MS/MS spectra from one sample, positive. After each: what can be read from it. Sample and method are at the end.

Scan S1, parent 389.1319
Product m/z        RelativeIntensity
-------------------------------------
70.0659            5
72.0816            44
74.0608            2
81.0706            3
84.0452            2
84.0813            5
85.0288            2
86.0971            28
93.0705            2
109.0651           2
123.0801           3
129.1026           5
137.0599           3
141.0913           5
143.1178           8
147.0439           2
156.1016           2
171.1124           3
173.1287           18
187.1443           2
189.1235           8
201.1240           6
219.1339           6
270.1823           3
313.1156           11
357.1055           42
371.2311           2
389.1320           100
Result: Mass differences fit CH4O to 357.1055. Fragments with one fitting formula: 173.1287 C8H17N2O2+, 143.1178 C7H15N2O+, 141.0913 C8H13O2+, 129.1026 C6H13N2O+, 86.0971 C5H12N+, 84.0813 C5H10N+, 81.0706 C6H9+. Often a marker: 86.0971 (leucine or isoleucine immonium); isomers are possible. No formula scored well. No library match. Collision energy 27.5.

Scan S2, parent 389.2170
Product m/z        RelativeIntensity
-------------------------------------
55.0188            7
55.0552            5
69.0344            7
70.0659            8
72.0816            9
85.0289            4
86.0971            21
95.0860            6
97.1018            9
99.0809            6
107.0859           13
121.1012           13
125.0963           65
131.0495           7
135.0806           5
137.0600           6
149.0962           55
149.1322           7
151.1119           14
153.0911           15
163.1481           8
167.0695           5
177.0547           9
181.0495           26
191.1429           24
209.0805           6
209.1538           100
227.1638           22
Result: Mass differences fit C6H10O5 to 227.1638, C6H12O6 to 209.1538. Fragments with one fitting formula: 163.1481 C12H19+, 151.1119 C10H15O+, 149.1322 C11H17+, 149.0962 C10H13O+, 135.0806 C9H11O+, 125.0963 C8H13O+, 121.1012 C9H13+, 107.0859 C8H11+, 99.0809 C6H11O+, 97.1018 C7H13+, 95.0860 C7H11+, 86.0971 C5H12N+. Often a marker: 86.0971 (leucine or isoleucine immonium); isomers are possible. No formula scored well. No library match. Collision energy 27.5.

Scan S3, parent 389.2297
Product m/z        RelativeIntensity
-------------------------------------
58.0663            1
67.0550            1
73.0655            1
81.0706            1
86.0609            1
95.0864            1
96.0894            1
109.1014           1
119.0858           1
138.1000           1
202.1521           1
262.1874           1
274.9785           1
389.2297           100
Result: Tentative composition C21H34NaO5+. Collision energy 27.5.
Peak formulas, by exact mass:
67.0550 C5H7+
73.0655 C4H9O+
81.0706 C6H9+
95.0864 C7H11+
109.1014 C8H13+
119.0858 C9H11+
389.2297 C21H34NaO5+ (precursor)

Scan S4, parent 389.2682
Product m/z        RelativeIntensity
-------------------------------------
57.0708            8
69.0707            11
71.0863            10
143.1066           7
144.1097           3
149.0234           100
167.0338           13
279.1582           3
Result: Ion C24H37O4+, likely [M+H]+ of C24H36O4; structure open. Collision energy 27.5.
Ranked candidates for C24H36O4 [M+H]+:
0.14 2-O-(2-cyclohexylethyl) 1-O-octyl benzene-1,2-dicarboxylate, CCCCCCCCOC(=O)c1ccccc1C(=O)OCCC1CCCCC1
0.14 CCCCC(CC)COC(=O)c1ccccc1C(=O)OCCC1CCCCC1
0.05 2-O-(2-ethylcyclohexyl) 1-O-octyl benzene-1,2-dicarboxylate, CCCCCCCCOC(=O)c1ccccc1C(=O)OC1CCCCC1CC
0.67 not listed
Peak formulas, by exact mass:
57.0708 C4H9+
69.0707 C5H9+
71.0863 C5H11+
143.1066 C8H15O2+
149.0234 C8H5O3+
167.0338 C8H7O4+

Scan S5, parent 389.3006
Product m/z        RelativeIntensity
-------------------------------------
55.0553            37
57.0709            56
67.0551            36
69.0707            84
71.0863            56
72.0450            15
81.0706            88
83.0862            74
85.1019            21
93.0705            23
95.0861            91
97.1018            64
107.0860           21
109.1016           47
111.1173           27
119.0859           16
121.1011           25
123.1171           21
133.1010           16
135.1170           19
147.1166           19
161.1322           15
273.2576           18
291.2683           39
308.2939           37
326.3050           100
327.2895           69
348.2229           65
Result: Fragments with one fitting formula: 161.1322 C12H17+, 147.1166 C11H15+, 135.1170 C10H15+, 133.1010 C10H13+, 123.1171 C9H15+, 121.1011 C9H13+, 119.0859 C9H11+, 111.1173 C8H15+, 109.1016 C8H13+, 107.0860 C8H11+, 97.1018 C7H13+, 95.0861 C7H11+, 93.0705 C7H9+, 85.1019 C6H13+, 83.0862 C6H11+, 81.0706 C6H9+, 72.0450 C3H6NO+. Candidate ion formulas, none certain: C20H41N2O5+ (60% of fragment height). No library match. Collision energy 27.5.

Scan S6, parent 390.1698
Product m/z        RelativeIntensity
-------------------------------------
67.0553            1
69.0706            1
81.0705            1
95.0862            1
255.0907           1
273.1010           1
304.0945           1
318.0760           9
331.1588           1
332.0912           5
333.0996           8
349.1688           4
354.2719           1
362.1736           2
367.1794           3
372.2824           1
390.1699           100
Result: Ion C24H24NO4+, likely [M]+ of C24H24NO4; structure open. Collision energy 27.5.
Ranked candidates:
0.33 CC(C)CCc1c2[n+](cc3c4c(ccc13)OCO4)CCc1cc3c(cc1-2)OCO3 as [M]+
0.10 CCCCN1c2c(ccc3cc4c(cc23)OCO4)-c2ccc3c(c2C1C)OCO3 as [M+H]+
0.07 CCC(C)C1c2c(ccc3c2OCO3)-c2ccc3cc4c(cc3c2N1C)OCO4 as [M+H]+
0.07 CCCCCc1c2[n+](cc3c4c(ccc13)OCO4)CCc1cc3c(cc1-2)OCO3 as [M]+
0.43 not listed
Peak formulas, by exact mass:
67.0553 C5H7+
69.0706 C5H9+
81.0705 C6H9+
95.0862 C7H11+
273.1010 C15H15NO4+•
318.0760 C19H12NO4+ (loss of C5H12)
332.0912 C20H14NO4+ (loss of C4H10)
333.0996 C20H15NO4+•
349.1688 C22H23NO3+•
390.1699 C24H24NO4+ (precursor)

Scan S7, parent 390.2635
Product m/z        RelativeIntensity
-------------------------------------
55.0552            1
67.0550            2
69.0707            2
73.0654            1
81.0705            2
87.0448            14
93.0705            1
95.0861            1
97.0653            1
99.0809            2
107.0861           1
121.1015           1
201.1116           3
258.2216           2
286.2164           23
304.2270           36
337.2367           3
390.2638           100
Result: [M+H]+ of C23H35NO4; best candidate, uncertain: CC12CCC(=NOCCCC(=O)O)C=C1CCC1C2CCC2(C)C(O)CCC12. Collision energy 27.5.
Ranked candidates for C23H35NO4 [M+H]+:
0.68 CC12CCC(=NOCCCC(=O)O)C=C1CCC1C2CCC2(C)C(O)CCC12
0.32 not listed
Peak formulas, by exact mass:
67.0550 C5H7+
69.0707 C5H9+
81.0705 C6H9+
87.0448 C4H7O2+
99.0809 C6H11O+
201.1116 C10H17O4+
258.2216 C18H28N+
286.2164 C19H28NO+
304.2270 C19H30NO2+ (loss of C4H6O2)
337.2367 C20H33O4+ (loss of C3H3N)
390.2638 C23H36NO4+ (precursor)

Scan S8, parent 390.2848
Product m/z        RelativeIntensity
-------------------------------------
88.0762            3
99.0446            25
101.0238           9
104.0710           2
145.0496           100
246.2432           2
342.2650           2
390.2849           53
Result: Fragments with one fitting formula: 145.0496 C6H9O4+, 101.0238 C4H5O3+, 99.0446 C5H7O2+. No formula scored well. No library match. Collision energy 27.5.

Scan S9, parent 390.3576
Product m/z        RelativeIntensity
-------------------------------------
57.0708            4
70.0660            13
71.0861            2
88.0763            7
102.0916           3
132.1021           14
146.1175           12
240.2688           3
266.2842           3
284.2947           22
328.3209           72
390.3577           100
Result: [M+H]+ of C22H47NO4; probably CCCCCCCCCCCCCCN(CCOCCO)CCOCCO or a near isomer. Likely class: Organonitrogen compounds. Collision energy 27.5.
Ranked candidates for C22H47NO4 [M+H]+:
0.75 CCCCCCCCCCCCCCN(CCOCCO)CCOCCO
0.25 not listed
Peak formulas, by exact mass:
57.0708 C4H9+
70.0660 C4H8N+
88.0763 C4H10NO+
102.0916 C5H12NO+
132.1021 C6H14NO2+
146.1175 C7H16NO2+
284.2947 C18H38NO+
328.3209 C20H42NO2+ (loss of C2H6O2)
390.3577 C22H48NO4+ (precursor)

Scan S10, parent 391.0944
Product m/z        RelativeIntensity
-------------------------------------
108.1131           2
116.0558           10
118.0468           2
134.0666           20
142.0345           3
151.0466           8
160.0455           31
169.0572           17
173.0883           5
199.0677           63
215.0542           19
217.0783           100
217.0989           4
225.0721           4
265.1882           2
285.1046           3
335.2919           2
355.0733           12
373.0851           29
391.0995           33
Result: Mass differences fit H2O to 373.0851, 2 H2O to 355.0733. No formula scored well. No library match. Collision energy 27.5.

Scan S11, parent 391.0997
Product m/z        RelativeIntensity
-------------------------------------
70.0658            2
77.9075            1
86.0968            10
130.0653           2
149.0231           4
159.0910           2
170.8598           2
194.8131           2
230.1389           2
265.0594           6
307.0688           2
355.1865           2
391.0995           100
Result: Fragments with one fitting formula: 149.0231 C8H5O3+, 130.0653 C9H8N+, 86.0968 C5H12N+. Often a marker: 149.0231 (phthalate), 130.0653 (indole methylene), 86.0968 (leucine or isoleucine immonium); isomers are possible. No formula scored well. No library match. Collision energy 27.5.

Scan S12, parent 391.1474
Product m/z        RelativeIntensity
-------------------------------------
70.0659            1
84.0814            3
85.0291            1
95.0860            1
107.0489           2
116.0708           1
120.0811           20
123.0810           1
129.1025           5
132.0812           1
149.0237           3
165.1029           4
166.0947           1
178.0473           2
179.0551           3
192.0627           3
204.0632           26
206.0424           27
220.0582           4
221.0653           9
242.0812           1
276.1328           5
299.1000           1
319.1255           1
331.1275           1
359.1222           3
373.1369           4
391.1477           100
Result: Mass differences fit H2O to 373.1369. Candidate ion formulas, none certain: C15H19N8O5+ (100% of fragment height). Top candidate: [M+H]+ of C15H18N8O5. Assuming C15H19N8O5+: peaks explained: 373.1369 C15H17N8O4+, 359.1222 C14H15N8O4+, 331.1275 C13H15N8O3+, 319.1255 C12H15N8O3+, 299.1000 C12H11N8O2+, 220.0582 C7H6N7O2+, 204.0632 C7H6N7O+, 165.1029 C9H13N2O+, 149.0237 C8H5O3+, 132.0812 C9H10N+, 129.1025 C6H13N2O+, 120.0811 C8H10N+, 116.0708 C5H10NO2+, 107.0489 C7H7O+, 95.0860 C7H11+, 85.0291 C4H5O2+, 84.0814 C5H10N+, 70.0659 C4H8N+. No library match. Collision energy 27.5.

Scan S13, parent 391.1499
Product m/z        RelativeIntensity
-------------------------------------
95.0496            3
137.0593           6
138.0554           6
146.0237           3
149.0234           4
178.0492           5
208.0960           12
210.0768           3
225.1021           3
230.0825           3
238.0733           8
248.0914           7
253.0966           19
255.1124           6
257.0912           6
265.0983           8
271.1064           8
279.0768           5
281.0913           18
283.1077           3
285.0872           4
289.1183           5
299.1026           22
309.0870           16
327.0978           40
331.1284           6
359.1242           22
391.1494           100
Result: Ion C19H23N2O7+, likely [M+H]+ of C19H22N2O7; structure open. Collision energy 27.5.
Ranked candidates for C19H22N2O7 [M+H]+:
0.15 COC(=O)C1=C(C)NC(C)=C(C(=O)OCC(C)O)C1c1ccccc1[N+](=O)[O-]
0.07 COC(=O)C1=C(C)N(CCO)C(C)=C(C(=O)OC)C1c1cccc([N+](=O)[O-])c1
0.05 COC(=O)C1=C(C)N2CCOC2(C)C(C(=O)OC)C1c1cccc([N+](=O)[O-])c1
0.73 not listed
Peak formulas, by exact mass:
95.0496 C6H7O+
137.0593 C8H9O2+
138.0554 C7H8NO2+
149.0234 C8H5O3+
178.0492 C9H8NO3+
210.0768 C10H12NO4+
225.1021 C14H13N2O+
230.0825 C13H12NO3+
238.0733 C14H10N2O2+•
248.0914 C13H14NO4+
253.0966 C15H13N2O2+
255.1124 C15H15N2O2+
265.0983 C16H13N2O2+
271.1064 C12H17NO6+•
279.0768 C16H11N2O3+
283.1077 C16H15N2O3+
285.0872 C15H13N2O4+
289.1183 C15H17N2O4+
299.1026 C16H15N2O4+ (loss of C3H8O3)
309.0870 C17H13N2O4+ (loss of C2H10O3)
327.0978 C17H15N2O5+ (loss of C2H8O2)
331.1284 C17H19N2O5+ (loss of C2H4O2)
359.1242 C18H19N2O6+ (loss of CH4O)
391.1494 C19H23N2O7+ (precursor)

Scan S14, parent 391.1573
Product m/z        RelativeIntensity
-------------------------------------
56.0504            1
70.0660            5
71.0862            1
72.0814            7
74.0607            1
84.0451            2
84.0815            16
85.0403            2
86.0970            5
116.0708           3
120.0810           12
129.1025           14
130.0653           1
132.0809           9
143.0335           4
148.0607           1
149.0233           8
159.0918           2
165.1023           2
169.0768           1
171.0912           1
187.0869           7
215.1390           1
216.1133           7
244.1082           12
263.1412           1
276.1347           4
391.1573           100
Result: Fragments with one fitting formula: 169.0768 C11H9N2+, 165.1023 C9H13N2O+, 159.0918 C10H11N2+, 148.0607 C5H10NO4+, 132.0809 C9H10N+, 130.0653 C9H8N+, 129.1025 C6H13N2O+, 120.0810 C8H10N+, 116.0708 C5H10NO2+, 86.0970 C5H12N+, 85.0403 C3H5N2O+, 84.0815 C5H10N+, 74.0607 C3H8NO+, 72.0814 C4H10N+, 71.0862 C5H11+. Often a marker: 120.0810 (phenylalanine immonium), 86.0970 (leucine or isoleucine immonium), 84.0815 (lysine or pipecolate immonium); isomers are possible. No formula scored well. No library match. Collision energy 27.5.

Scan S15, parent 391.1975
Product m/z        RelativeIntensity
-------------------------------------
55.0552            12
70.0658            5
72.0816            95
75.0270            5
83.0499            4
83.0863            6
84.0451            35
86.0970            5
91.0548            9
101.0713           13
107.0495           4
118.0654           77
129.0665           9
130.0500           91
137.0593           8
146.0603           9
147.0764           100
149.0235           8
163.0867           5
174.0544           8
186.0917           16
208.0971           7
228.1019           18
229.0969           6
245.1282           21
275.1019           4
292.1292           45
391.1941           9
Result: Ion C19H27N4O5+, likely [M+H]+ of C19H26N4O5; structure open. Likely class: Carboxylic acids and derivatives. Collision energy 27.5.
Peak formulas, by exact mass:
55.0552 C4H7+
70.0658 C4H8N+
72.0816 C4H10N+
83.0499 C5H7O+
83.0863 C6H11+
84.0451 C4H6NO+
86.0970 C5H12N+
91.0548 C7H7+
101.0713 C4H9N2O+
107.0495 C7H7O+
118.0654 C8H8N+
129.0665 C5H9N2O2+
130.0500 C5H8NO3+
137.0593 C8H9O2+
146.0603 C9H8NO+
147.0764 C5H11N2O3+
149.0235 C8H5O3+
163.0867 C9H11N2O+
174.0544 C10H8NO2+
186.0917 C12H12NO+
208.0971 C11H14NO3+
228.1019 C14H14NO2+
229.0969 C13H13N2O2+
245.1282 C14H17N2O2+
292.1292 C14H18N3O4+ (loss of C5H9NO)
391.1941 C19H27N4O5+ (precursor)

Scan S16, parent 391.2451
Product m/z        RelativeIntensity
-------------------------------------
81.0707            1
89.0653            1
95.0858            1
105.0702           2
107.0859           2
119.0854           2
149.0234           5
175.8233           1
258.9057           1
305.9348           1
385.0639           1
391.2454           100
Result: Tentative composition C21H36NaO5+. Collision energy 27.5.
Ranked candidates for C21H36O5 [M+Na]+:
0.05 CC(C)OCC(=O)C=CC1CCC2(OCCO2)C1CCCCCCCO
0.03 CCCC(O)CCCCCc1ccc(OCCOCCOCCO)cc1 (in silico)
0.03 CCCCCC(C)(O)C=CC1COC(=O)C1CCCCCCC(=O)OC
0.89 not listed
Peak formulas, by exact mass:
81.0707 C6H9+
95.0858 C7H11+
105.0702 C8H9+
107.0859 C8H11+
119.0854 C9H11+
149.0234 C8H5O3+
391.2454 C21H36NaO5+ (precursor)

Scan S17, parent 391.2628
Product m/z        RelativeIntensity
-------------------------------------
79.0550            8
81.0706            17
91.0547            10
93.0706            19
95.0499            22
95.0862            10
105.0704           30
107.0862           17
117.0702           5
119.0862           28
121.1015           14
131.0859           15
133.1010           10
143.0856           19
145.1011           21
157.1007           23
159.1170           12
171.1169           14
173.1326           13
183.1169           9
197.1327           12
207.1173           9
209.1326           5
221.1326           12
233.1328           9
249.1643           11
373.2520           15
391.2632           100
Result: Tentative composition C27H35O2+. Collision energy 27.5.
Peak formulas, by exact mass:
79.0550 C6H7+
81.0706 C6H9+
91.0547 C7H7+
93.0706 C7H9+
95.0499 C6H7O+
95.0862 C7H11+
105.0704 C8H9+
107.0862 C8H11+
117.0702 C9H9+
119.0862 C9H11+
121.1015 C9H13+
131.0859 C10H11+
133.1010 C10H13+
143.0856 C11H11+
145.1011 C11H13+
157.1007 C12H13+
159.1170 C12H15+
171.1169 C13H15+
173.1326 C13H17+
183.1169 C14H15+
197.1327 C15H17+
207.1173 C16H15+
209.1326 C16H17+
221.1326 C17H17+
233.1328 C18H17+
249.1643 C19H21+
373.2520 C27H33O+ (loss of H2O)
391.2632 C27H35O2+ (precursor)

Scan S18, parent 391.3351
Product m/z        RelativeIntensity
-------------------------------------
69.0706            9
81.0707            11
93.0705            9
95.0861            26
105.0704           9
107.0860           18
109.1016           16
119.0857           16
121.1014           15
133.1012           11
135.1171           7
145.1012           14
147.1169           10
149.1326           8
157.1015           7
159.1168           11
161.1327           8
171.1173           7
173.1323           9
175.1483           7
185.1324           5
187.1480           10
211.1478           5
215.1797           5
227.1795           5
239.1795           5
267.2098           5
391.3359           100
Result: Candidate ion formulas, none certain: C29H43+ (90% of fragment height). Assuming C29H43+: peaks explained: 239.1795 C18H23+, 227.1795 C17H23+, 215.1797 C16H23+, 211.1478 C16H19+, 187.1480 C14H19+, 185.1324 C14H17+, 175.1483 C13H19+, 173.1323 C13H17+, 171.1173 C13H15+, 161.1327 C12H17+, 159.1168 C12H15+, 157.1015 C12H13+, 149.1326 C11H17+, 147.1169 C11H15+, 145.1012 C11H13+, 135.1171 C10H15+, 133.1012 C10H13+, 121.1014 C9H13+, 119.0857 C9H11+, 109.1016 C8H13+, 107.0860 C8H11+, 105.0704 C8H9+, 95.0861 C7H11+, 93.0705 C7H9+, 81.0707 C6H9+, 69.0706 C5H9+. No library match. Collision energy 27.5.

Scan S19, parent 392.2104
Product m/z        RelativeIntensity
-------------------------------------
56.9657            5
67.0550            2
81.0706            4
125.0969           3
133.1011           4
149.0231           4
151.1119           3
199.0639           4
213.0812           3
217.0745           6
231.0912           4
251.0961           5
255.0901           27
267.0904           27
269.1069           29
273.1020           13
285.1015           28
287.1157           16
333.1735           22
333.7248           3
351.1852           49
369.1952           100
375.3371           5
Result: Reads as calcium adduct ion (CaC17H37N2O3Cl+). Collision energy 27.5.

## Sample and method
Study organism: Astragalus membranaceus
MS platform: Q Exactive
Project: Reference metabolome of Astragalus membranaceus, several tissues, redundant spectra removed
